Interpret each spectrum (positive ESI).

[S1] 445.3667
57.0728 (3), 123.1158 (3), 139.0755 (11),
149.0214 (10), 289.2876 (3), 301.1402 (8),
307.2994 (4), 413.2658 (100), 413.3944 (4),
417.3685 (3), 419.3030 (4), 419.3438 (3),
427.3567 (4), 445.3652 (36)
Composition C29H49O3+; not identified further. This scan alone may not settle the call. Some main peaks are unassigned, so the spectrum may be mixed. Elutes at 5.1 min.

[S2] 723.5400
540.4748 (17), 664.4670 (25) "C36H68NNaO6P+ loss of C3H9N", 721.2245 (1),
723.5389 (100) "C39H77N2NaO6P+ precursor"
A weak lead: SM 34:2;O2, C39H77N2O6P, [M+Na]+. Elutes at 5.4 min.

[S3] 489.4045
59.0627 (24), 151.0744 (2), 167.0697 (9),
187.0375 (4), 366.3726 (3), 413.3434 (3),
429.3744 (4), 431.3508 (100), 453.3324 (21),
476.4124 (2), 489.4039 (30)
Tentative formulas, best first: C30H53N2O3+ (score 0.26, explains 52%). Elutes at 5.4 min.

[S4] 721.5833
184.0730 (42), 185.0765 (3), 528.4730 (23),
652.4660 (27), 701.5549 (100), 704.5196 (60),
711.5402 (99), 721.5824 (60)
Best ion formula, uncertain: C39H82N2O7P+. This scan alone may not settle the call. Elutes at 5.7 min.

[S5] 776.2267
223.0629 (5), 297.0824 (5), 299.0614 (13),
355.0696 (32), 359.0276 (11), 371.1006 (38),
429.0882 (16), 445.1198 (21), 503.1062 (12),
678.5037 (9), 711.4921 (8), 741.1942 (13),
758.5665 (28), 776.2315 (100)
Likely siloxane background ion. Elutes at 5.5 min.

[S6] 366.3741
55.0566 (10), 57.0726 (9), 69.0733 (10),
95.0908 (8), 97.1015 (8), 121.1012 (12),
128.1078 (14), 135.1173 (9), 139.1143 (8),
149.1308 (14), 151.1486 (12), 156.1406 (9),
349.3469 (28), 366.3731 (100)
Composition C24H48NO+; not identified further. This scan alone may not settle the call. Elutes at 5.4 min.

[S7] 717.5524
184.0729 (52) "C5H15NO4P+", 675.5419 (100) "C37H76N2O6P+ loss of C2H2O", 717.5527 (21) "C39H78N2O7P+ precursor"
C39H78N2O7P+; most likely C39H77N2O7P as [M+H]+. No structure assigned. Elutes at 5.2 min.

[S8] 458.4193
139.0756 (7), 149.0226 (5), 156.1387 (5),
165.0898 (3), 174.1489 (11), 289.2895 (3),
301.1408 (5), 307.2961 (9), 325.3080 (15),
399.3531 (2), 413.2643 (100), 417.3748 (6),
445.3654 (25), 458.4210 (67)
Best ion formula, uncertain: C27H56NO4+. This scan alone may not settle the call. Some main peaks are unassigned, so the spectrum may be mixed. Elutes at 5.1 min.

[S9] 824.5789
184.0726 (36) "C5H15NO4P+", 413.2622 (5), 458.4196 (5) "C27H56NO4+",
485.3615 (8) "C31H49O4+", 632.3333 (4), 688.3928 (7),
766.5698 (9) "C44H81NO7P+ loss of C2H2O2", 784.5804 (24), 804.5509 (12),
806.5685 (62) "C46H81NO8P+ loss of H2O", 817.5487 (23), 822.5126 (37),
822.5605 (26), 824.5771 (100) "C46H83NO9P+ precursor"
C46H83NO9P+; most likely C46H82NO9P as [M+H]+. No structure assigned. Likely class: Glycerophospholipids. This scan alone may not settle the call. Elutes at 5.1 min.

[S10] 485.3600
149.0219 (3), 156.1354 (5), 174.1481 (16),
193.0868 (4), 289.2865 (4), 301.1434 (6),
307.2986 (7) "C21H39O+", 325.3089 (17) "C21H41O2+", 413.2632 (100) "C24H38NaO4+ loss of C5H12",
417.3792 (3), 419.3148 (4) "C26H43O4+ loss of C3H7Na", 445.3677 (32) "C29H49O3+ loss of HNaO",
458.4188 (100), 485.3586 (84) "C29H50NaO4+ precursor"
Best ion formula, uncertain: C29H50NaO4+. Another ion of the same compound would help confirm this. Elutes at 5.1 min.

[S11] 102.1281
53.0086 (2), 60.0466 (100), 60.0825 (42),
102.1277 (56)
Best ion formula, uncertain: C6H16N+. Some main peaks are unassigned, so the spectrum may be mixed. Elutes at 5.1 min.

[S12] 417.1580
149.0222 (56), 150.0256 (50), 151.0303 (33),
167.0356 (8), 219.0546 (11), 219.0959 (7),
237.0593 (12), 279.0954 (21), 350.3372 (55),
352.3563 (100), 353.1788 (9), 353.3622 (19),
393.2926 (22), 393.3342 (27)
Best ion formula, uncertain: C19H31O6P2+. This scan alone may not settle the call. Some main peaks are unassigned, so the spectrum may be mixed. Elutes at 5.2 min.

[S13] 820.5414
200.2362 (1), 637.4774 (11), 761.4692 (21) "C41H71NaO9P+ loss of C3H9N",
792.4910 (1), 817.9061 (1), 820.5436 (100) "C44H80NNaO9P+ precursor"
C44H80NNaO9P+; most likely C44H80NO9P as [M+Na]+. No structure assigned. Likely class: Glycerophospholipids. Elutes at 5.0 min.

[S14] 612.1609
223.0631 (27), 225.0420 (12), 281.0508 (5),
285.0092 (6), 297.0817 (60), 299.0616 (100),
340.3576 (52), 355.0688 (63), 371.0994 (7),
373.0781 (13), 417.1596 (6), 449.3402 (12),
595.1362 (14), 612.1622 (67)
Likely siloxane background ion. Elutes at 5.4 min.

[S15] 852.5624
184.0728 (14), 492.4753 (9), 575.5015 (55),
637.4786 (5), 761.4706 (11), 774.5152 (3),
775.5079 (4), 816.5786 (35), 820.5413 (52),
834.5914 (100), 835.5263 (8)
Best ion formula, uncertain: C43H83NO13P+. Elutes at 5.3 min.

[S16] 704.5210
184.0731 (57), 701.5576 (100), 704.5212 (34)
Composition C38H75NO8P+; not identified further. Some main peaks are unassigned, so the spectrum may be mixed. Elutes at 5.7 min.

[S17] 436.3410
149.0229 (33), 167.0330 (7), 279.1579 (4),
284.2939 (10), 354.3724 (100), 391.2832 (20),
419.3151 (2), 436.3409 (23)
C26H46NO4+; most likely C26H42O4 as [M+NH4]+. No structure assigned. Some main peaks are unassigned, so the spectrum may be mixed. Elutes at 5.1 min.

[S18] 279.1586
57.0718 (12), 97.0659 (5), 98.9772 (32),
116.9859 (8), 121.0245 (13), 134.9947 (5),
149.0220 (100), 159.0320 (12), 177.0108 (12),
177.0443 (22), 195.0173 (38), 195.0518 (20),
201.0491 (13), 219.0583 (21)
C16H23O4+; most likely C16H22O4 as [M+H]+. No structure assigned. Some main peaks are unassigned, so the spectrum may be mixed. Elutes at 5.2 min.

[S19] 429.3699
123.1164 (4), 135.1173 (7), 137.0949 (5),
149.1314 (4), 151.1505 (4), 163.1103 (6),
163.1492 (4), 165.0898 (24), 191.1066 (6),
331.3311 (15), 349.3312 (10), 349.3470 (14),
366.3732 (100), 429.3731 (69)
Composition C29H49O2+; not identified further. This scan alone may not settle the call. Some main peaks are unassigned, so the spectrum may be mixed. Elutes at 5.4 min.

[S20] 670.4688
119.0858 (47) "C9H11+", 239.0811 (2), 385.2960 (3),
413.3283 (2), 415.1801 (7), 431.3508 (68) "C28H47O3+",
453.3329 (11) "C30H45O3+", 489.4042 (38), 518.4531 (23),
519.3674 (3), 533.3764 (5), 621.3448 (100),
653.4382 (77) "C40H61O7+ loss of NH3", 670.4669 (39) "C40H64NO7+ precursor"
Best ion formula, uncertain: C40H64NO7+. This scan alone may not settle the call. Elutes at 5.5 min.
Possible structures for C40H60O7 [M+NH4]+ (probability): CCCCCCCCCCCCCCCCCC(=O)OCC(O)C1OC(c2ccc(C)cc2)OC2COC(c3ccc(C)cc3)OC21 0.27; something else 0.73

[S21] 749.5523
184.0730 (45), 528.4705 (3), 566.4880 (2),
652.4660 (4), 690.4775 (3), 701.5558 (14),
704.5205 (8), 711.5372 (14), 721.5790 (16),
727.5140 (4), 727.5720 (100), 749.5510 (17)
Composition C41H79N2NaO6P+; not identified further. This scan alone may not settle the call. Some main peaks are unassigned, so the spectrum may be mixed. Elutes at 5.7 min.

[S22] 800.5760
184.0733 (21) "C5H15NO4P+", 355.0698 (4), 359.0288 (2),
371.1019 (2), 429.0877 (2), 702.2122 (5),
782.5676 (100) "C44H81NO8P+ loss of H2O", 800.5781 (66) "C44H83NO9P+ precursor"
A weak lead: PC 36:3;O, C44H82NO9P, [M+H]+. Elutes at 4.8 min.

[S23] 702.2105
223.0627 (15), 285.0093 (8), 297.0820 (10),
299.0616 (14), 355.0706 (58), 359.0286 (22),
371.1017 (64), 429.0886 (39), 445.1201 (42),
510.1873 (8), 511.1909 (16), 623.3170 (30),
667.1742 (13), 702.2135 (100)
Likely siloxane background ion. Elutes at 4.8 min.

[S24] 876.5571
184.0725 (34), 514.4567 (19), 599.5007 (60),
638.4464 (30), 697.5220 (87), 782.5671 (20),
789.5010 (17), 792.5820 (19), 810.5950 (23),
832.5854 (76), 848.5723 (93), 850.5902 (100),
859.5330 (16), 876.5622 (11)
Best ion formula, uncertain: C45H83NO13P+. Elutes at 5.2 min.

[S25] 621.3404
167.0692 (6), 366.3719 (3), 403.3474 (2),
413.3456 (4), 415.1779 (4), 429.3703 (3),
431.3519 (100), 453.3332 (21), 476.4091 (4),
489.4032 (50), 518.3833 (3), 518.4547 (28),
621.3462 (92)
Likely siloxane background ion. This scan alone may not settle the call. Elutes at 5.5 min.

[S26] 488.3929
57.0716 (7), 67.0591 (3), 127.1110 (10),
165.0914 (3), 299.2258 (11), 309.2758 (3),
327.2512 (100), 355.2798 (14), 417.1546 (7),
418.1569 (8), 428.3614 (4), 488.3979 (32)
Tentative formulas, best first: C27H54NO6+ (score 0.41, explains 40%). Elutes at 5.2 min.

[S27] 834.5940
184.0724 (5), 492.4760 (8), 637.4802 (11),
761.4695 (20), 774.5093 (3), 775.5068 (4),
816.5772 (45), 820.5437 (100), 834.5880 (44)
Composition C44H84NO13+; not identified further. This scan alone may not settle the call. Some main peaks are unassigned, so the spectrum may be mixed. Elutes at 5.3 min.

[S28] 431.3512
137.0589 (2) "C8H9O2+", 151.0746 (5) "C9H11O2+", 165.0527 (2),
165.0906 (5) "C10H13O2+", 167.0696 (19) "C9H11O3+", 179.0684 (2),
193.0849 (2) "C11H13O3+", 207.1000 (5) "C12H15O3+", 221.1161 (2) "C13H17O3+",
349.3473 (2) "C24H45O+ loss of C4H2O2", 366.3726 (13), 413.3415 (3) "C28H45O2+ loss of H2O",
429.3712 (12), 431.3519 (100) "C28H47O3+ precursor"
Best ion formula, uncertain: C28H47O3+. Elutes at 5.4 min.

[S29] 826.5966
184.0723 (26) "C5H15NO4P+", 643.4666 (3) "C36H68O7P+", 767.4585 (3),
781.1851 (2), 804.2582 (11), 804.5515 (34),
808.5825 (83) "C46H83NO8P+ loss of H2O", 817.2564 (29), 817.5629 (4),
826.5901 (100) "C46H85NO9P+ precursor"
A weak lead: PC 38:4;O, C46H84NO9P, [M+H]+. Another ion of the same compound would help confirm this. Elutes at 5.6 min.

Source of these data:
Run details: run type: pooled QC
Project: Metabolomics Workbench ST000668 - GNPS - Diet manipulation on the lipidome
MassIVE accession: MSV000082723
